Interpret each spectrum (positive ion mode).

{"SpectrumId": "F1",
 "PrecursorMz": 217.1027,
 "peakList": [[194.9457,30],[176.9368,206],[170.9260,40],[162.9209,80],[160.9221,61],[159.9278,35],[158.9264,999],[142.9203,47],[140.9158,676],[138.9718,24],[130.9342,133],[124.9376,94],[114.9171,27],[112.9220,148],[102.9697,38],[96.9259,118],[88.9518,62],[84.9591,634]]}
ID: Likely inorganic or metal-containing ion. Observed at 0.2 min.

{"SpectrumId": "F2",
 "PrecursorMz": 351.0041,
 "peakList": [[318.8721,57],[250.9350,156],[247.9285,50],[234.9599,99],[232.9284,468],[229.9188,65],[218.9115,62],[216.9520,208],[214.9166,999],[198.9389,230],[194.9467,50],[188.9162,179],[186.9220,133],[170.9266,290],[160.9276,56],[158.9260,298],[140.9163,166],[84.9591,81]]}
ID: Likely inorganic or metal-containing ion. Observed at 0.2 min.

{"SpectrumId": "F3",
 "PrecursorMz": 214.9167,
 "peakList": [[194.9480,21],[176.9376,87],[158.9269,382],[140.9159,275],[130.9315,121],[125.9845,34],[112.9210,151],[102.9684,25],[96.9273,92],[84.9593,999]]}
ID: Likely inorganic or metal-containing ion. Observed at 0.2 min.

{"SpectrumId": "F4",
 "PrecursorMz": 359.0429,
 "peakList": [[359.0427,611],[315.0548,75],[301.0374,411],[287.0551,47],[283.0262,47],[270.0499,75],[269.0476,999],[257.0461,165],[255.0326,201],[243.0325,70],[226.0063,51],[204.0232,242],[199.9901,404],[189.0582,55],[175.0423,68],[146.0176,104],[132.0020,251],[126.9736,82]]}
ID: Tentative formulas, best first: C15H11N4O5S+ (score 0.18, explains 90%). Observed at 0.2 min.

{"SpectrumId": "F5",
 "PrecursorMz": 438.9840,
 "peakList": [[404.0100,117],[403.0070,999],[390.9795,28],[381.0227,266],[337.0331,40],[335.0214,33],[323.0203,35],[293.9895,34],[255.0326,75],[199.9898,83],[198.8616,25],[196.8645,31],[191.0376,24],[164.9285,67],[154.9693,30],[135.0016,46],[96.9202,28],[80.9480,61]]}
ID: Tentative formulas, best first: C16H13ClNaO9S+ (score 0.09, explains 68%). Mass differences fit HCl to 403.0070. Observed at 0.2 min.

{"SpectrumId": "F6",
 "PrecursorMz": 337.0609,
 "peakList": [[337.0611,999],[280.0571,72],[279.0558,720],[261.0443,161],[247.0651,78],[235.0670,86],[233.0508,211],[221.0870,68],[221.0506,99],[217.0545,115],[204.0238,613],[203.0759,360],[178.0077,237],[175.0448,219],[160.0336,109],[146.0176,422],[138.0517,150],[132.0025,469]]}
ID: Tentative formulas, best first: C9H13N4O10+ (score 0.10, explains 94%). Observed at 0.3 min.

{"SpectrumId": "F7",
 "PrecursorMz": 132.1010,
 "peakList": [[87.0987,139],[86.0956,999,"C5H12N+ (loss of CH2O2)"],[86.0646,23],[77.0385,23],[73.0637,36],[70.0640,31],[69.0692,175,"C5H9+ (loss of CH5NO2)"]]}
ID: Tentatively Leucine, CC(C)CC(N)C(=O)O or a related isomer (C6H13NO2, [M+H]+). Likely class: Carboxylic acids and derivatives. Observed at 0.4 min.
Chance of each structure for C6H13NO2 [M+H]+: Leucine, CC(C)CC(N)C(=O)O 61% | Isoleucine, CCC(C)C(N)C(=O)O 5% | none of these 34%

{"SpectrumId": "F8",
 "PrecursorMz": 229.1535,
 "peakList": [[229.1541,999,"C11H21N2O3+ precursor"],[148.0876,49],[143.0893,55],[142.0844,968,"C7H12NO2+ (loss of C4H9NO)"],[124.0762,78,"C7H10NO+ (loss of C4H11NO2)"],[114.0640,95],[113.9633,50],[96.0793,67,"C6H10N+ (loss of C5H11NO3)"],[70.0643,158,"C4H8N+ (loss of C7H13NO3)"]]}
ID: Tentatively Tmap, CC(C(=O)N1CCCC1C(=O)[O-])[N+](C)(C)C (C11H21N2O3, [M]+). Observed at 0.4 min.
Chance of each structure: Tmap, CC(C(=O)N1CCCC1C(=O)[O-])[N+](C)(C)C as [M]+ 65% | C[N+](C)(C)CCC(=O)N1CCCC1C(=O)O as [M]+ (in silico) 3% | none of these 32%

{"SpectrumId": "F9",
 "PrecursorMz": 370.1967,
 "peakList": [[370.1960,581,"C17H28N3O6+ precursor"],[355.9534,52],[326.2006,47],[325.1910,180],[324.1917,999,"C16H26N3O4+ (loss of CH2O2)"],[309.1880,39],[307.1602,37],[306.1806,58,"C16H24N3O3+ (loss of CH2O2 + H2O)"],[296.1718,37],[288.1694,33],[247.9299,35],[156.0736,58],[111.0733,38],[110.0705,336,"C5H8N3+"],[95.0600,62,"C5H7N2+"]]}
ID: Ion C17H28N3O6+, likely [M+H]+ of C17H27N3O6; structure open. Likely class: Carboxylic acids and derivatives. Observed at 3.1 min.
Chance of each structure for C17H27N3O6 [M+H]+: O=C(O)CCCCCCCCC(O)C(=O)NC(Cc1cnc[nH]1)C(=O)O (in silico) 9% | O=C(O)CCCCCCCC(O)CC(=O)NC(Cc1cnc[nH]1)C(=O)O (in silico) 5% | none of these 86%

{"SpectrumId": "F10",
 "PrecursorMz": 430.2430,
 "peakList": [[430.2384,70,"C21H36NO8+ precursor"],[298.1987,27],[242.1397,105],[217.1284,72],[216.1225,999,"C10H18NO4+"],[159.0651,365,"C7H11O4+"],[135.0027,26],[123.1158,235,"C9H15+"],[115.0374,152,"C5H7O3+"],[102.0897,62,"C5H12NO+"],[99.0436,45,"C5H7O2+"],[84.0807,43,"C5H10N+ tetrahydropyridinium (piperidine type)"],[81.0696,36]]}
ID: Likely COC(=O)CCC(=O)OCCN1C(C)(C)CC(OC(=O)CCC(=O)OC)CC1(C)C (C21H35NO8, [M+H]+). Observed at 4.0 min.
Chance of each structure for C21H35NO8 [M+H]+: COC(=O)CCC(=O)OCCN1C(C)(C)CC(OC(=O)CCC(=O)OC)CC1(C)C 78% | none of these 22%

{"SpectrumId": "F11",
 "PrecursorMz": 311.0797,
 "peakList": [[311.0801,202,"C12H15N4O4S+ precursor"],[245.1024,130,"C12H13N4O2+ (loss of H2O2S)"],[230.0795,37],[218.0220,98,"C6H8N3O4S+ (loss of C6H7N)"],[173.0573,85],[157.0783,72],[157.0138,28],[156.0757,999,"C6H10N3O2+ (loss of C6H5NO2S)"],[156.0103,426,"C6H6NO2S+ (loss of C6H9N3O2)"],[155.0675,80],[154.0603,82,"C6H8N3O2+ (loss of C6H7NO2S)"],[141.0520,37],[127.0498,34],[109.0466,31],[108.0437,364,"C6H6NO+"],[92.0489,162,"C6H6N+"]]}
ID: Likely Sulfadimethoxine, COc1cc(NS(=O)(=O)c2ccc(N)cc2)nc(OC)n1 (C12H14N4O4S, [M+H]+). Observed at 4.5 min.
Chance of each structure for C12H14N4O4S [M+H]+: Sulfadimethoxine, COc1cc(NS(=O)(=O)c2ccc(N)cc2)nc(OC)n1 79% | sulphamoprine, COc1cc(OC)nc(NS(=O)(=O)c2ccc(N)cc2)n1 9% | Sulfadoxine, COc1ncnc(NS(=O)(=O)c2ccc(N)cc2)c1OC 5% | none of these 7%

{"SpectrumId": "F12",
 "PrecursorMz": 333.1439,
 "peakList": [[331.2106,445],[283.1103,281],[257.1271,551,"C15H17N2O2+ (loss of C2H4O3)"],[255.1115,270,"C15H15N2O2+ (loss of C2H6O3)"],[254.1968,230],[241.0943,999,"C14H13N2O2+ (loss of C3H8O3)"],[205.1062,230,"C9H17O5+ (loss of C8H4N2)"],[191.0815,230,"C10H11N2O2+ (loss of C7H10O3)"],[188.0701,375,"C11H10NO2+ (loss of C6H11NO3)"],[161.1353,372],[145.1019,248],[109.1010,285,"C8H13+"],[98.9759,487]]}
ID: Ion C17H21N2O5+, likely [M+H]+ of C17H20N2O5; structure open. A better scan would help confirm this. Observed at 4.5 min.

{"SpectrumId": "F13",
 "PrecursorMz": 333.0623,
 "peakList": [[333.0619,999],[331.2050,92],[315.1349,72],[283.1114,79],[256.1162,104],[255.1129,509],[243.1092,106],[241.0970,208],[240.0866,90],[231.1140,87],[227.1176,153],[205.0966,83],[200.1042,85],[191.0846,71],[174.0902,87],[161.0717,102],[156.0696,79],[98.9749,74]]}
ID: Ion formula C12H14N4NaO4S+; adduct and structure open. Another ion of the same compound would help confirm this. Observed at 4.5 min.

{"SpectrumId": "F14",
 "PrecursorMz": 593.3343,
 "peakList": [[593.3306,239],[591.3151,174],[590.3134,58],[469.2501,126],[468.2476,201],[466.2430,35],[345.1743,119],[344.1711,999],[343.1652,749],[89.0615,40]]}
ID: Ion C33H45N4O6+, likely [M+H]+ of C33H44N4O6; structure open. Likely class: Tetrapyrroles and derivatives. Observed at 4.7 min.
Chance of each structure for C33H44N4O6 [M+H]+: CCC1=C(C)C(Cc2[nH]c(C=C3N=C(CC4NC(=O)C(C)C4CC)C(C)=C3CCC(=O)O)c(CCC(=O)O)c2C)NC1=O (in silico) 16% | none of these 84%

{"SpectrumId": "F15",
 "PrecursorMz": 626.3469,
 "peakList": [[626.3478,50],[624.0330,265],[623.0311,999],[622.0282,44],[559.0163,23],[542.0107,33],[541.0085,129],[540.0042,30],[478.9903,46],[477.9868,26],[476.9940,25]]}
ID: Best ion formula, uncertain: C32H52NO11+. A better scan would help confirm this. Much of the strong signal is not assigned to this ion. Observed at 4.7 min.

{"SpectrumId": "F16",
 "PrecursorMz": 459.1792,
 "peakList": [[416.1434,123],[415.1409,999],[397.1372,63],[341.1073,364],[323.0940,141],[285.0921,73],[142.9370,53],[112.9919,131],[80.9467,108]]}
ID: Unknown. Observed at 4.8 min.

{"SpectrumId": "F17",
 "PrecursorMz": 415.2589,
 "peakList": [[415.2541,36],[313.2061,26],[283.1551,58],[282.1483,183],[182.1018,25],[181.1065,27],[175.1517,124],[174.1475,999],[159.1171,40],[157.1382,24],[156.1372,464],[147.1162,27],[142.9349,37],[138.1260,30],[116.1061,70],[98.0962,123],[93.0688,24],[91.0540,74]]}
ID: Low-mass fragments fit 98.0962 C6H12N+, 91.0540 C7H7+. Observed at 5.2 min.

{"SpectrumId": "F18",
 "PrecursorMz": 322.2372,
 "peakList": [[322.2370,999,"C19H32NO3+ precursor"],[291.2135,84],[290.2106,588,"C18H28NO2+ (loss of CH4O)"],[263.2193,18],[262.2164,79,"C17H28NO+ (loss of C2H4O2)"],[206.1512,13],[192.1384,41,"C12H18NO+ (loss of C7H14O2)"],[179.1299,110],[178.1207,25,"C11H16NO+ (loss of C8H16O2)"],[150.0912,23],[136.0741,56,"C8H10NO+ (loss of C11H22O2)"],[123.0669,30],[122.0593,40,"C7H8NO+"]]}
ID: Tentatively methyl 12-(5-hydroxy-6-methyl-2-pyridinyl)dodecanoate, COC(=O)CCCCCCCCCCCc1ccc(O)c(C)n1 or a related isomer (C19H31NO3, [M+H]+). Observed at 5.4 min.
Chance of each structure for C19H31NO3 [M+H]+: methyl 12-(5-hydroxy-6-methyl-2-pyridinyl)dodecanoate, COC(=O)CCCCCCCCCCCc1ccc(O)c(C)n1 27% | none of these 73%

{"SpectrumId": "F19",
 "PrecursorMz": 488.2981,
 "peakList": [[488.2979,999,"C26H43NNaO6+ precursor"],[471.2840,19],[470.2864,116,"C26H41NNaO5+ (loss of H2O)"],[414.2596,32],[413.2677,124,"C26H37O4+ (loss of H6NNaO2)"],[314.1708,40,"C17H25NNaO3+ (loss of C9H18O3)"],[308.1741,15],[229.0826,25],[169.0628,14,"C12H9O+"],[80.9463,18]]}
ID: [M+Na]+ of C26H43NO6; probably glycocholic acid, CC(CCC(=O)NCC(=O)O)C1CCC2C3C(O)CC4CC(O)CCC4(C)C3CC(O)C12C or a near isomer. Likely class: Steroids and steroid derivatives. Observed at 5.4 min.
Chance of each structure for C26H43NO6 [M+Na]+: glycocholic acid, CC(CCC(=O)NCC(=O)O)C1CCC2C3C(O)CC4CC(O)CCC4(C)C3CC(O)C12C 37% | CC(CCC(=O)NCC(=O)O)C1CCC2C3CC(O)C4CC(O)CCC4(C)C3CC(O)C12C 11% | CC(CCC(=O)NCC(=O)O)C1CCC2C3(O)CCC4CC(O)CCC4(C)C3CC(O)C12C 5% | none of these 47%

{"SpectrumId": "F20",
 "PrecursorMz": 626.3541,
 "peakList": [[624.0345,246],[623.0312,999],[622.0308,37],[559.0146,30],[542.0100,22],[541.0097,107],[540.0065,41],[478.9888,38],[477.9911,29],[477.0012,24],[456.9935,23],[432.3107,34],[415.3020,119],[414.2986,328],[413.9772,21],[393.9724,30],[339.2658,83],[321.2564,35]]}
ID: Ion C32H52NO11+, likely [M+H]+ of C32H51NO11; structure open. Much of the strong signal is not assigned to this ion. Observed at 5.4 min.

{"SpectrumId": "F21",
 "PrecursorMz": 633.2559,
 "peakList": [[633.2545,551,"C33H37N4O9+ precursor"],[429.1643,139],[428.1538,56],[427.1494,137],[411.1533,46],[399.1555,52],[327.1321,81,"C18H19N2O4+"],[326.1278,40,"C21H16N3O+"],[317.1122,44,"C16H17N2O5+"],[315.1342,34],[301.1169,106,"C16H17N2O4+"],[300.1423,206],[299.1385,999,"C17H19N2O3+"],[286.1297,69],[285.1207,39],[273.1236,33],[255.1124,80,"C15H15N2O2+"],[205.0964,92,"C11H13N2O2+"]]}
ID: Best ion formula, uncertain: C33H37N4O9+. Observed at 5.8 min.

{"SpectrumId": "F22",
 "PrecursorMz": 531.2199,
 "peakList": [[531.2192,865,"C26H36NaO10+ precursor"],[529.3326,27],[485.2169,131],[357.1954,47],[356.1914,219],[355.1877,999],[327.1910,33],[311.1863,29],[310.1867,42],[309.1830,243],[199.0221,43,"C8H7O6+"],[181.0106,30]]}
ID: Ion C26H36NaO10+, likely [M+Na]+ of C26H36O10; structure open. Observed at 6.0 min.

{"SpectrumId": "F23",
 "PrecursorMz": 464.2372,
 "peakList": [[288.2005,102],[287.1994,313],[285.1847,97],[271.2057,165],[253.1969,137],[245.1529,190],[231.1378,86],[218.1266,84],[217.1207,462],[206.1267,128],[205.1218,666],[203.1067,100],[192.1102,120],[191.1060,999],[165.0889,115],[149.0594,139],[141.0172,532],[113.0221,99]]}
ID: Best ion formula, uncertain: C25H35O8+. What was isolated is the M+1 isotope of that ion. Observed at 6.0 min.

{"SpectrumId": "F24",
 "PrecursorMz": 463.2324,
 "peakList": [[288.2000,83],[287.2013,513],[270.1929,109],[269.1890,324,"C19H25O+ (loss of C6H10O7)"],[252.1833,104],[251.1789,201,"C19H23+"],[245.1546,63],[217.1211,294,"C14H17O2+"],[205.1227,328,"C13H17O2+"],[192.1100,95],[191.1065,999,"C12H15O2+"],[173.0962,65,"C12H13O+"],[165.0908,95,"C10H13O2+"],[149.0568,107],[147.1154,156,"C11H15+"],[141.0201,79],[109.1012,67,"C8H13+"],[95.0854,60,"C7H11+"]]}
ID: Best ion formula, uncertain: C25H35O8+. Observed at 6.4 min.

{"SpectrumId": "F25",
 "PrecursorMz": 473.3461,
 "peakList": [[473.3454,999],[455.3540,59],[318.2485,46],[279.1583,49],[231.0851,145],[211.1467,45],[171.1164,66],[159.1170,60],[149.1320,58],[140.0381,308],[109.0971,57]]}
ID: Low-mass fragments fit 171.1164 C13H15+, 159.1170 C12H15+, 149.1320 C11H17+. Observed at 7.8 min.

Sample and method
Sample origin: Homo sapiens
Instrument: maXis
Preparation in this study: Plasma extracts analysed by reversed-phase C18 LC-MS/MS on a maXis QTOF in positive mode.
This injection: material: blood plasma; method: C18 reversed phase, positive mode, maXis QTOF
Study: ONR - Human-Plasma - QTOF
